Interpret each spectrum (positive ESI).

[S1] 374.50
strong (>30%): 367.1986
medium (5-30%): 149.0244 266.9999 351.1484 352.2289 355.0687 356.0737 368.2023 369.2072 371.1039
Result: Reads as siloxane background ion. A better scan would help confirm this. RT = 6.8 min

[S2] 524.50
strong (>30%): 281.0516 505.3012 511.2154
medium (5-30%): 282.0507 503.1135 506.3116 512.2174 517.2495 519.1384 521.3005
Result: Reads as siloxane background ion. A better scan would help confirm this. RT = 6.8 min

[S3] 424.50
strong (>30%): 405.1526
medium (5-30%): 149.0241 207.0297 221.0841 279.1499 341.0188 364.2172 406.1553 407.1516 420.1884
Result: Reads as siloxane background ion. A better scan would help confirm this. RT = 6.8 min

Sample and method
Sample origin: Homo sapiens
Mass spectrometer: TripleTOF 5600+
Method: SWATH positive mode
Clinical group: NASH with hepatocellular carcinoma
Material: serum
Study: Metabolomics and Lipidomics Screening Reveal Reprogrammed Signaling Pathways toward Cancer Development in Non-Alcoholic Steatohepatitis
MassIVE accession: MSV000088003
